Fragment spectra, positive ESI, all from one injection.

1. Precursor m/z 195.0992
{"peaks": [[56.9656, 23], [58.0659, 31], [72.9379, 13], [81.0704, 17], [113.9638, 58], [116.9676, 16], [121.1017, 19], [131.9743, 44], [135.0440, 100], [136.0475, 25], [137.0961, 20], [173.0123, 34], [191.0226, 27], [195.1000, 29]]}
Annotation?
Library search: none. No confident formula. Small ions: 81.0704 C6H9+. Retention time: 3.9 min.

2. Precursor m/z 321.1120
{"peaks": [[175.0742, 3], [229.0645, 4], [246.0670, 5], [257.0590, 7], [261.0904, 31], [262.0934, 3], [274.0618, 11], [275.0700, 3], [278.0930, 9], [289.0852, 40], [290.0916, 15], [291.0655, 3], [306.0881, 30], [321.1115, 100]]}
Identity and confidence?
Ion formula C20H17O4+; adduct and structure open. Retention time: 4.0 min.

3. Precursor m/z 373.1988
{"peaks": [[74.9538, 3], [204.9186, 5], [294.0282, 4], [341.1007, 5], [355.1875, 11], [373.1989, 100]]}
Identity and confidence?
Ion C20H30NaO5+, likely [M+Na]+ of C20H30O5; structure open. Retention time: 4.0 min.

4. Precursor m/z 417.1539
{"peaks": [[107.0494, 8, "C7H7O+"], [167.0701, 100, "C9H11O3+"], [168.0735, 5], [173.0594, 14, "C11H9O2+"], [181.0494, 26, "C9H9O4+"], [191.0704, 9, "C11H11O3+"], [205.0857, 4, "C12H13O3+"], [233.0804, 8, "C13H13O4+"], [235.0963, 7, "C13H15O4+"], [387.1427, 6], [417.1528, 15, "C22H25O8+ (precursor)"]]}
Which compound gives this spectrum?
[M+H-H2O]+ of C22H26O9; best candidate, uncertain: Ciwujiatone, COc1cc(C(=O)C2COC(c3cc(OC)c(O)c(OC)c3)C2CO)cc(OC)c1O. Class: Furanoid lignans. Retention time: 4.0 min.
Possible structures for C22H26O9 [M+H-H2O]+ (probability): Ciwujiatone, COc1cc(C(=O)C2COC(c3cc(OC)c(O)c(OC)c3)C2CO)cc(OC)c1O: 0.59; COc1cc(C2OCC3C2COC3(O)c2cc(OC)c(O)c(OC)c2)cc(OC)c1O (in silico): 0.03; none of these: 0.38

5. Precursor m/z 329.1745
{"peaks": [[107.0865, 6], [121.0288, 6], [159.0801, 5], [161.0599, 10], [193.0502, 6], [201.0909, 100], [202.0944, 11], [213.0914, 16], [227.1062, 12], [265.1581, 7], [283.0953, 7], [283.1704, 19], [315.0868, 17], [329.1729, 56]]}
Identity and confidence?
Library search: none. Formula candidates: C20H25O4+ (score 0.91, explains 46%). If C20H25O4+: peaks explained: 283.1704 C19H23O2+, 227.1062 C15H15O2+, 213.0914 C14H13O2+, 201.0909 C13H13O2+, 193.0502 C10H9O4+, 161.0599 C10H9O2+, 159.0801 C11H11O+, 121.0288 C7H5O2+, 107.0865 C8H11+. Neutral losses: CH2O2 to 283.1704. Retention time: 4.0 min.

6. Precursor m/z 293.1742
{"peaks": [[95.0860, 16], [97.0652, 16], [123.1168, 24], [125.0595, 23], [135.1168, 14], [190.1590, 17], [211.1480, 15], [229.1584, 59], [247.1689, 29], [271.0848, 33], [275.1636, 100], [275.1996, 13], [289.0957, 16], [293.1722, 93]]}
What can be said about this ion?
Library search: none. No confident formula. Neutral losses: H2O to 275.1636, CH2O2 to 247.1689, CH2O2 + H2O to 229.1584. Small ions: 135.1168 C10H15+, 125.0595 C7H9O2+, 123.1168 C9H15+, 97.0652 C6H9O+, 95.0860 C7H11+. Retention time: 4.0 min.

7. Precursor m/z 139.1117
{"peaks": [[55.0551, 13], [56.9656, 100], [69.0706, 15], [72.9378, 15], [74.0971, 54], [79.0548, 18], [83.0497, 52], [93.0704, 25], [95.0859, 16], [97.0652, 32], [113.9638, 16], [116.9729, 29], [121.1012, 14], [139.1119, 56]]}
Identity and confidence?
Ion C9H15O+, likely [M+H]+ of C9H14O; structure open. Retention time: 4.0 min.

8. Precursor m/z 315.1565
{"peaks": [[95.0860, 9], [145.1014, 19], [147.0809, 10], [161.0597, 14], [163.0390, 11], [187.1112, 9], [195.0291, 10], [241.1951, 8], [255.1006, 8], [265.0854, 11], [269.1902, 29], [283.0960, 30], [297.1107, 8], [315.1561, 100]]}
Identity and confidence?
Tentative composition C17H24NaO4+. This scan alone may not settle the call. Retention time: 4.1 min.

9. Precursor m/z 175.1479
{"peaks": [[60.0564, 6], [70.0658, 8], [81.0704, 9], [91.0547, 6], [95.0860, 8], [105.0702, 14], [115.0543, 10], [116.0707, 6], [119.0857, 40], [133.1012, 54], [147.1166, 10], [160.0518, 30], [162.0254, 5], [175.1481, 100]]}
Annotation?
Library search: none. No confident formula. Neutral losses: C2H4 to 147.1166, C3H6 to 133.1012, C4H8 to 119.0857. Small ions: 147.1166 C11H15+, 133.1012 C10H13+, 119.0857 C9H11+, 105.0702 C8H9+, 95.0860 C7H11+, 91.0547 C7H7+, 81.0704 C6H9+. Retention time: 4.1 min.

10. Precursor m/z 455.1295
{"peaks": [[67.9964, 3], [113.0730, 3], [185.0417, 26, "C6H10NaO5+"], [194.0443, 3], [293.0783, 27, "C16H14NaO4+"], [455.1311, 100, "C22H24NaO9+ (precursor)"]]}
What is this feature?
Ion C22H24NaO9+, likely [M+Na]+ of C22H24O9; structure open. This scan alone may not settle the call. Retention time: 4.1 min.

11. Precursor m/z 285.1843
{"peaks": [[85.0651, 9, "C5H9O+"], [95.0860, 6, "C7H11+"], [133.1010, 5, "C10H13+"], [159.0803, 16, "C11H11O+"], [161.0603, 7, "C10H9O2+"], [163.0754, 6, "C10H11O2+"], [211.1116, 7, "C15H15O+ loss of C4H10O"], [221.0608, 7], [225.0904, 9], [225.1266, 6], [243.1372, 5], [253.0861, 28], [267.1737, 5], [285.1845, 100, "C19H25O2+ (precursor)"]]}
Identity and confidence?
Ion formula C19H25O2+; adduct and structure open. This scan alone may not settle the call. Retention time: 4.2 min.

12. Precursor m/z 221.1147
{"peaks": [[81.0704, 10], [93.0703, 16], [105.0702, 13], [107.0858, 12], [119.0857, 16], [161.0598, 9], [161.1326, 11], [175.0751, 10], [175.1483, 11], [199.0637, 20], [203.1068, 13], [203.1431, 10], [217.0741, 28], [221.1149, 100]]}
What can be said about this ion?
Tentative composition C11H18NaO3+. This scan alone may not settle the call. Retention time: 4.3 min.

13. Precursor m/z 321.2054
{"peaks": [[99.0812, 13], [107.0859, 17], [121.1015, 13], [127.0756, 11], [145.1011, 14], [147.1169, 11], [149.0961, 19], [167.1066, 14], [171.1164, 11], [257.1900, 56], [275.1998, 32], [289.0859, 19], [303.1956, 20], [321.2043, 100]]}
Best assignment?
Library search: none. No confident formula. Neutral losses: H2O to 303.1956, CH2O2 to 275.1998, CH2O2 + H2O to 257.1900. Small ions: 149.0961 C10H13O+, 147.1169 C11H15+, 145.1011 C11H13+, 127.0756 C7H11O2+, 121.1015 C9H13+, 107.0859 C8H11+. Retention time: 4.3 min.

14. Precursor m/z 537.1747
{"peaks": [[121.0286, 31, "C7H5O2+"], [137.0599, 6, "C8H9O2+"], [157.0654, 4, "C11H9O+"], [167.0705, 15, "C9H11O3+"], [181.0487, 4], [191.0698, 5, "C11H11O3+"], [245.0806, 100, "C14H13O4+"], [246.0839, 6], [339.1222, 5], [367.1178, 6, "C21H19O6+"], [399.1437, 10, "C22H23O7+"]]}
Identity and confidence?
Ion C29H29O10+, likely [M+H]+ of C29H28O10; structure open. Retention time: 4.3 min.

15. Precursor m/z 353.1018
{"peaks": [[121.0287, 5, "C7H5O2+"], [151.0383, 6, "C8H7O3+"], [237.0906, 21, "C16H13O2+"], [265.0854, 36, "C17H13O3+ loss of C3H4O3"], [266.0923, 5], [282.0889, 15, "C17H14O4+•"], [293.0808, 29, "C18H13O4+ loss of C2H4O2"], [295.0606, 5, "C17H11O5+ loss of C3H6O"], [297.1115, 7], [310.0838, 13, "C18H14O5+•"], [321.1111, 7], [325.1073, 32, "C19H17O5+ loss of CO"], [335.0887, 6], [353.1018, 100, "C20H17O6+ (precursor)"]]}
What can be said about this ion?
Ion C20H17O6+, likely [M+H]+ of C20H16O6; structure open. Retention time: 4.3 min.

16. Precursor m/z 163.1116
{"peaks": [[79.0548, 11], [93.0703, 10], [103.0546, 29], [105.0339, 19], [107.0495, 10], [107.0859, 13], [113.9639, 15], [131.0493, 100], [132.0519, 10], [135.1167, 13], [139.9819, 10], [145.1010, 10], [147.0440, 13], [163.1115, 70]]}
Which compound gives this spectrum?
Ion formula C11H15O+; adduct and structure open. This scan alone may not settle the call. Retention time: 4.3 min.

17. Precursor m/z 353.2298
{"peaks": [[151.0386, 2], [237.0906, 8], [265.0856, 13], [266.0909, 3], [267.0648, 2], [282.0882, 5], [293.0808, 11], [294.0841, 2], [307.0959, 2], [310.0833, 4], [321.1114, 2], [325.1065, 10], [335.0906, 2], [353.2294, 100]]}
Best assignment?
Tentative composition C18H34NaO5+. Another ion of the same compound would help confirm this. Retention time: 4.3 min.

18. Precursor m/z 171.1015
{"peaks": [[55.0550, 88, "C4H7+"], [57.0706, 58, "C4H9+"], [67.0549, 100, "C5H7+"], [73.0291, 42, "C3H5O2+ loss of C6H10O"], [79.0548, 51, "C6H7+ loss of C3H8O3"], [83.0496, 35, "C5H7O+ loss of C4H8O2"], [89.0715, 20], [93.0703, 27, "C7H9+ loss of C2H6O3"], [99.0445, 56, "C5H7O2+ loss of C4H8O"], [101.0237, 73, "C4H5O3+ loss of C5H10"], [107.0859, 61, "C8H11+ loss of CH2O2 + H2O"], [111.0442, 44, "C6H7O2+ loss of C3H8O"], [125.0964, 23, "C8H13O+ loss of CH2O2"], [148.9771, 64]]}
What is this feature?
Ion C9H15O3+, likely [M+H]+ of C9H14O3; structure open. Retention time: 4.3 min.

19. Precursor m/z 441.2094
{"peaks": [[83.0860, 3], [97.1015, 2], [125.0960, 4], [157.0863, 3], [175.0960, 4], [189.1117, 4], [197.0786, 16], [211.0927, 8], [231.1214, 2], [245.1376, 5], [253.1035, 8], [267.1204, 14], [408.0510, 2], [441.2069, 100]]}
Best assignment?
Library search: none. No confident formula. Small ions: 157.0863 C8H13O3+, 125.0960 C8H13O+, 97.1015 C7H13+, 83.0860 C6H11+. Retention time: 4.3 min.

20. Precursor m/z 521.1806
{"peaks": [[107.0495, 11, "C7H7O+"], [121.0286, 95, "C7H5O2+"], [167.0702, 15, "C9H11O3+"], [229.0859, 15, "C14H13O3+"], [231.1015, 12, "C14H15O3+"], [263.1062, 8, "C18H15O2+"], [291.1010, 15], [323.1265, 11], [337.1079, 9, "C20H17O5+"], [351.1225, 17, "C21H19O5+"], [353.1020, 8, "C20H17O6+"], [368.1240, 20], [383.1485, 100, "C22H23O6+"], [384.1527, 12]]}
Which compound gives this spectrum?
Ion C29H29O9+, likely [M+H]+ of C29H28O9; structure open. Retention time: 4.3 min.

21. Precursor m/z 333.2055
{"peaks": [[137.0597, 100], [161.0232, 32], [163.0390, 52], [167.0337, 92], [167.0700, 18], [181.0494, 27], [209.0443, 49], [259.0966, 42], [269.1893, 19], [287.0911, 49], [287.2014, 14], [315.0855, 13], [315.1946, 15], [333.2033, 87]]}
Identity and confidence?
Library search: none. Formula candidates: C20H29O4+ (score 0.92, explains 49%). Top candidate: [M+H]+ of C20H28O4. If C20H29O4+: fragments: 287.2014 C19H27O2+, 181.0494 C9H9O4+, 167.0700 C9H11O3+, 167.0337 C8H7O4+, 163.0390 C9H7O3+, 161.0232 C9H5O3+, 137.0597 C8H9O2+. Neutral losses: H2O to 315.1946, CH2O2 to 287.2014, CH2O2 + H2O to 269.1893. Retention time: 4.3 min.

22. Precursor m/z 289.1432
{"peaks": [[161.0597, 100, "C10H9O2+"], [162.0630, 6], [173.0597, 13, "C11H9O2+"], [187.0753, 12, "C12H11O2+"], [243.1380, 9, "C16H19O2+ loss of CH2O2"], [289.1436, 31, "C17H21O4+ (precursor)"]]}
What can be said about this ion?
[M+H]+ of C17H20O4; best candidate, uncertain: CC1(C(=O)O)CCCC2(C)c3ccc(O)cc3C(=O)CC12. Retention time: 4.3 min.
Possible structures for C17H20O4 [M+H]+ (probability): CC1(C(=O)O)CCCC2(C)c3ccc(O)cc3C(=O)CC12: 0.66; CC1(C(=O)O)CCCC2(C)c3cc(O)ccc3C(=O)CC12 (in silico): 0.03; none of these: 0.31

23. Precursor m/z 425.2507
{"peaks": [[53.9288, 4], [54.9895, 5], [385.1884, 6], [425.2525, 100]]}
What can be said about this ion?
Tentative composition C21H38NaO7+. This scan alone may not settle the call. Retention time: 4.4 min.

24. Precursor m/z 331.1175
{"peaks": [[81.0702, 7, "C6H9+"], [95.0860, 8, "C7H11+"], [165.0702, 8, "C13H9+"], [183.0799, 7, "C13H11O+"], [203.1071, 13, "C13H15O2+"], [211.0751, 13, "C14H11O2+"], [238.0621, 7, "C15H10O3+•"], [243.1012, 6, "C15H15O3+ loss of C3H4O3"], [267.1743, 14], [271.0976, 7, "C16H15O4+ loss of C2H4O2"], [285.1844, 15], [288.1001, 6, "C16H16O5+•"], [313.1803, 9], [331.1176, 100, "C18H19O6+ (precursor)"]]}
What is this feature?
Ion formula C18H19O6+; adduct and structure open. This scan alone may not settle the call. Retention time: 4.4 min.

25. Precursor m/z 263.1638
{"peaks": [[81.0705, 13, "C6H9+"], [95.0861, 16, "C7H11+"], [107.0857, 9, "C8H11+"], [121.1012, 11, "C9H13+"], [131.0856, 9, "C10H11+"], [175.0753, 10, "C11H11O2+ loss of C5H12O"], [187.0754, 9], [199.0639, 8], [199.1483, 49, "C15H19+ loss of CH2O2 + H2O"], [203.0704, 8], [217.0747, 15], [217.1585, 100, "C15H21O+ loss of CH2O2"], [219.1015, 8, "C13H15O3+ loss of C3H8"], [263.1636, 87, "C16H23O3+ (precursor)"]]}
Identity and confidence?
Ion C16H23O3+, likely [M+H]+ of C16H22O3; structure open. Retention time: 4.4 min.

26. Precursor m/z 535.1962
{"peaks": [[137.0597, 100, "C8H9O2+"], [151.0751, 9, "C9H11O2+"], [161.0592, 10, "C10H9O2+"], [187.0754, 8, "C12H11O2+"], [191.0699, 9, "C11H11O3+"], [203.0704, 9, "C12H11O3+"], [309.1122, 20, "C19H17O4+"], [337.1090, 15], [351.1222, 13, "C21H19O5+"], [363.1257, 9], [427.1526, 13], [455.1458, 15], [457.1609, 8], [487.1749, 8, "C29H27O7+ loss of CH4O2"]]}
What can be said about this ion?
[M+H]+ of C30H30O9; a weak lead is COc1cc(C2Oc3c(OC)cc(C4Oc5c(OC)cc(C=CC=O)cc5C4CO)cc3C2CO)ccc1O or something close to it. Retention time: 4.4 min.
Possible structures for C30H30O9 [M+H]+ (probability): COc1cc(C2Oc3c(OC)cc(C4Oc5c(OC)cc(C=CC=O)cc5C4CO)cc3C2CO)ccc1O: 0.24; none of these: 0.76

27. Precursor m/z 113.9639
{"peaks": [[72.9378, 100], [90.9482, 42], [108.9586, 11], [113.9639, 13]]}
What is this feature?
Likely iron adduct ion: FeC2H4NO+. Retention time: 4.4 min.

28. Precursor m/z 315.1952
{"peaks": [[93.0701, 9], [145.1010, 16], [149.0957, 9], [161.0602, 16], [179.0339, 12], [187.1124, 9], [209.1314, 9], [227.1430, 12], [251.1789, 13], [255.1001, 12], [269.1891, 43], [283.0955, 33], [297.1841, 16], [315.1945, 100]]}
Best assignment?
Ion formula C20H27O3+; adduct and structure open. Retention time: 4.4 min.

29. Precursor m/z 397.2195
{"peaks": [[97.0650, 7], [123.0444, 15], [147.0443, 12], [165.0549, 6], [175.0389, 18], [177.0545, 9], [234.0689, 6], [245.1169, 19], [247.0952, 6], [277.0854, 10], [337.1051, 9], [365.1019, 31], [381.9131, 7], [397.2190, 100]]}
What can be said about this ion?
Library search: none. No confident formula. Small ions: 123.0444 C7H7O2+, 97.0650 C6H9O+. Retention time: 4.4 min.

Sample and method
Instrument: Q Exactive
Run type: blank
Method: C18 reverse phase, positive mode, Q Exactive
Project: ONR Primary - Stool and Plasma
Repository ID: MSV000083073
